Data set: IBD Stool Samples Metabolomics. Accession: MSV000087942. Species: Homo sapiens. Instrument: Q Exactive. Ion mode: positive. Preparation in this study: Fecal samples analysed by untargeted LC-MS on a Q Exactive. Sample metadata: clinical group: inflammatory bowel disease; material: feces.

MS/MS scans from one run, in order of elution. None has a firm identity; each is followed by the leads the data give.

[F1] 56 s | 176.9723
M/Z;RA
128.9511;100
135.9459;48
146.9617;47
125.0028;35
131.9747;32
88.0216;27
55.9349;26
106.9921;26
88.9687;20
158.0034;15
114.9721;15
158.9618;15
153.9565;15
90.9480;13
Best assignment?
Likely inorganic or metal-containing ion. Confidence 0.80.

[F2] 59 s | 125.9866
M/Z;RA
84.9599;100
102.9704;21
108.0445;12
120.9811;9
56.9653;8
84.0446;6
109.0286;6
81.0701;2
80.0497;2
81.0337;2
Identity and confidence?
Likely calcium adduct ion: CaC3H4NO2+. Confidence 0.65.

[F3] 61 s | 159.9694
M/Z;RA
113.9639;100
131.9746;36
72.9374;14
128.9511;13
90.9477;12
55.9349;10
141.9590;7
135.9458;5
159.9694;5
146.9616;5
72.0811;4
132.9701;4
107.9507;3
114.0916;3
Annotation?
Likely inorganic or metal-containing ion. Confidence 0.80.

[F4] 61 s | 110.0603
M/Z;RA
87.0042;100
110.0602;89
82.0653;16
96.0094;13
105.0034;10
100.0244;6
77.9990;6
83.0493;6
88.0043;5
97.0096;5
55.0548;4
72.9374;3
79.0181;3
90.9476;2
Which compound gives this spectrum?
Composition C6H8NO+; not identified further. A better scan would help confirm this. Much of the strong signal is not assigned to this ion.

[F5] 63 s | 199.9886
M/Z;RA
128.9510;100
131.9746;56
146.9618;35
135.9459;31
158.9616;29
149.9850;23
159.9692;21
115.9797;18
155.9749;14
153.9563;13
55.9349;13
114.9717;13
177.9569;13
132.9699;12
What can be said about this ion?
Likely inorganic or metal-containing ion. Confidence 0.80.

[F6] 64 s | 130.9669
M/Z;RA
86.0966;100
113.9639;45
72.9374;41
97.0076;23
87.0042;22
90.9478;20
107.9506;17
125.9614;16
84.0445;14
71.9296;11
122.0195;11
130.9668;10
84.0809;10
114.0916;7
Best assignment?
Likely iron adduct ion: FeC2H5NO2+. Confidence 0.97.

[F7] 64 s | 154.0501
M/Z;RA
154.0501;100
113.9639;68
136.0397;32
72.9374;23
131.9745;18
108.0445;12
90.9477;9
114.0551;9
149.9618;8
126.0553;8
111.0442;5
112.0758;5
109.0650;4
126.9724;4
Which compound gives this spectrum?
Ion C7H8NO3+, likely [M+H]+ of C7H7NO3; structure open.

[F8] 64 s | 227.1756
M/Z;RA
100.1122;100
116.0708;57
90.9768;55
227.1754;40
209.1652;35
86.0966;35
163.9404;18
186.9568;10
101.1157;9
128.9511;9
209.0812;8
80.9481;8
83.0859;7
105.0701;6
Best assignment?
Best ion formula, uncertain: C12H23N2O2+. Confidence 0.81.
Peaks: 83.0859 = C6H11+ | 86.0966 = C5H12N+ | 100.1122 = C6H14N+ | 105.0701 = C8H9+ | 116.0708 = C5H10NO2+ | 209.1652 = C12H21N2O+ loss of H2O | 227.1754 = C12H23N2O2+ precursor
Possible structures for C12H22N2O2 [M+H]+ (probability): 1,8-diazacyclotetradecane-2,7-dione, O=C1CCCCC(=O)NCCCCCCN1, p=0.23 | something else, p=0.77

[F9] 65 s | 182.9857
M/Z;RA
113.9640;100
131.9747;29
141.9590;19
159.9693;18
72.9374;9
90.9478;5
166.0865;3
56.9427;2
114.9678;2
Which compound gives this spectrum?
Likely inorganic or metal-containing ion. Confidence 0.80.

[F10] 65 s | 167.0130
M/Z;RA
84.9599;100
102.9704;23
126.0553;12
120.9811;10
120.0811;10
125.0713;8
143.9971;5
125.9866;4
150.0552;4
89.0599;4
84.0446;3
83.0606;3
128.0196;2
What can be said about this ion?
Likely calcium adduct ion: CaC5H7N2O2+. Confidence 0.65.

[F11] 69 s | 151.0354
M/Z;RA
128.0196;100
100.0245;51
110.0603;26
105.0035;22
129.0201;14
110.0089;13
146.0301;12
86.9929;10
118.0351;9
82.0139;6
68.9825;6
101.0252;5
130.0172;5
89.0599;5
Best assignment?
Likely magnesium adduct ion: MgC5H7N2O2+. A better scan would help confirm this. Confidence 0.77.

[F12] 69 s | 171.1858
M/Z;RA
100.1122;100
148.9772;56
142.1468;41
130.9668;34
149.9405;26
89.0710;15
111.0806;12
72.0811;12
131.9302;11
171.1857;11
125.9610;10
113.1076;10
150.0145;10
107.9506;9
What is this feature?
Ion C10H23N2+, likely [M+H]+ of C10H22N2; structure open.

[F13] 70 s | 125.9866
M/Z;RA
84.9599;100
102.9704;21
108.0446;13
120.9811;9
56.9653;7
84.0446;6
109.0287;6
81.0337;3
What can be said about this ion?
Likely calcium adduct ion: CaC3H4NO2+. Confidence 0.65.

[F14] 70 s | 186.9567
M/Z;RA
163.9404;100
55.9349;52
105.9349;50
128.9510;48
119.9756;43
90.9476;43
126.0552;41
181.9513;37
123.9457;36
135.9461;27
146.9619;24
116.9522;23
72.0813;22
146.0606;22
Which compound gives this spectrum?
Likely inorganic or metal-containing ion. Confidence 0.80.

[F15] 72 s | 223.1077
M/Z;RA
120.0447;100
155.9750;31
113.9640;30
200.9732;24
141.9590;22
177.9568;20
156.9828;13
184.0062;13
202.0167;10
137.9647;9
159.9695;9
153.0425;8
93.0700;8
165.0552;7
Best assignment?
Best ion formula, uncertain: C11H15N2O3+. Much of the strong signal is not assigned to this ion.

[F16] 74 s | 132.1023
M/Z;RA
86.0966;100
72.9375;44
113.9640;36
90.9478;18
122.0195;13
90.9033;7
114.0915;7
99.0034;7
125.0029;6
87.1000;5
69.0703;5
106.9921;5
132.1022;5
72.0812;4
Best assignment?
Ion C6H14NO2+, likely [M+H]+ of C6H13NO2; structure open.

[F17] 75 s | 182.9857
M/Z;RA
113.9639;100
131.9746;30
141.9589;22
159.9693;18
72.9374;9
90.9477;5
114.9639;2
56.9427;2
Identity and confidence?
Likely inorganic or metal-containing ion. Confidence 0.80.

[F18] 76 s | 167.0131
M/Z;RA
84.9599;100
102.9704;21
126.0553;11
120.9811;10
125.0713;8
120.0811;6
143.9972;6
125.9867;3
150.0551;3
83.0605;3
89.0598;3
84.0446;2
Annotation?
Likely calcium adduct ion: CaC5H7N2O2+. Confidence 0.65.

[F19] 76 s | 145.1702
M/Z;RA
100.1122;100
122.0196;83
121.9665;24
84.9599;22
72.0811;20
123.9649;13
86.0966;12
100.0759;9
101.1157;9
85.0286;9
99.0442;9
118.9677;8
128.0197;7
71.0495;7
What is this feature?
Ion C8H21N2+, likely [M+H]+ of C8H20N2; structure open.

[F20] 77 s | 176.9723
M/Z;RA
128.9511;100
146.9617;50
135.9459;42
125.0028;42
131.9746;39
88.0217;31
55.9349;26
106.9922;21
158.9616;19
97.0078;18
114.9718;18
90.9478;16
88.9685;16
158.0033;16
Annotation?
Likely inorganic or metal-containing ion. Confidence 0.80.

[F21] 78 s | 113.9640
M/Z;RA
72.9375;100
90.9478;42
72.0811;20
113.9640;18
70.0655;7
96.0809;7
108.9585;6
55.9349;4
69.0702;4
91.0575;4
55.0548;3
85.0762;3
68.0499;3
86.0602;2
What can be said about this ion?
Likely iron adduct ion: FeC2H4NO+. Confidence 0.97.

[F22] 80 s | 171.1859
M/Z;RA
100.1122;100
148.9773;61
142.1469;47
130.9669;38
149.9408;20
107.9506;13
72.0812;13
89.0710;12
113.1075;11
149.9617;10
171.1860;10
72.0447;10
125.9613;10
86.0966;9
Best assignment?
Ion C10H23N2+, likely [M+H]+ of C10H22N2; structure open. A better scan would help confirm this. Confidence 0.83.
Peaks: 72.0812 = C4H10N+ loss of C6H13N | 86.0966 = C5H12N+ loss of C5H11N | 100.1122 = C6H14N+ loss of C4H9N | 113.1075 = C6H13N2+ loss of C4H10 | 171.1860 = C10H23N2+ precursor
Possible structures for C10H22N2 [M+H]+ (probability): N,N,N',N'-tetraethylethene-1,2-diamine, CCN(C=CN(CC)CC)CC, p=0.16 | something else, p=0.84

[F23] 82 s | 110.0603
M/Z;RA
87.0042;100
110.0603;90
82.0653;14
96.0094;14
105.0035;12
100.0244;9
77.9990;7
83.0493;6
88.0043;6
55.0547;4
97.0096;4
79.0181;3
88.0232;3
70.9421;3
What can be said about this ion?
Best ion formula, uncertain: C6H8NO+. A better scan would help confirm this. Much of the strong signal is not assigned to this ion.

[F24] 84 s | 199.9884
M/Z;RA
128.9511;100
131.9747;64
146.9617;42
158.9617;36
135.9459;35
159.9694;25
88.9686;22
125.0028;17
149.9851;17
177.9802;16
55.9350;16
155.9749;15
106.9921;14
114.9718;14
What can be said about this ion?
Likely inorganic or metal-containing ion. Confidence 0.80.

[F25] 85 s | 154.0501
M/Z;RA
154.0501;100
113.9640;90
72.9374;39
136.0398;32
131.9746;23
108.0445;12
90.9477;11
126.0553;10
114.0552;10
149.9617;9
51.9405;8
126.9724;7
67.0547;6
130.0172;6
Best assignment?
Ion C7H8NO3+, likely [M+H]+ of C7H7NO3; structure open.

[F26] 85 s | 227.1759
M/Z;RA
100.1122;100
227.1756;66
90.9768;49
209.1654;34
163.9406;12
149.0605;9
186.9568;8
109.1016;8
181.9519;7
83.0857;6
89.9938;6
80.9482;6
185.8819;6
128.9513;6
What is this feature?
Best ion formula, uncertain: C12H23N2O2+. Confidence 0.81.
Peaks: 83.0857 = C6H11+ | 100.1122 = C6H14N+ | 109.1016 = C8H13+ | 209.1654 = C12H21N2O+ loss of H2O | 227.1756 = C12H23N2O2+ precursor
Possible structures for C12H22N2O2 [M+H]+ (probability): 1,8-diazacyclotetradecane-2,7-dione, O=C1CCCCC(=O)NCCCCCCN1, p=0.24 | something else, p=0.76

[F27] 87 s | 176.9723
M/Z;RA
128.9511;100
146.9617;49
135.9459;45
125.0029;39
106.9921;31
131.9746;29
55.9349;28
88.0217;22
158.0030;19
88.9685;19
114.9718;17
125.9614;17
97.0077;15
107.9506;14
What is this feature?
Likely inorganic or metal-containing ion. Confidence 0.80.

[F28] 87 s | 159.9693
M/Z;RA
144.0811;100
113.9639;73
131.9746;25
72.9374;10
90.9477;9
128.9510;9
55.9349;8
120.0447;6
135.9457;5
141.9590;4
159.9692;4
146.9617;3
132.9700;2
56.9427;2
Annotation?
Likely inorganic or metal-containing ion. Confidence 0.80.

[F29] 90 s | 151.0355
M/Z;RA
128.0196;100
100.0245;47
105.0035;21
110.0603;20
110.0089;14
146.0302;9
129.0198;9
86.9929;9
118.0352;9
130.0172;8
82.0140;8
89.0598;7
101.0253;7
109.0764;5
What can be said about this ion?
Likely magnesium adduct ion: MgC5H7N2O2+. Confidence 0.79.
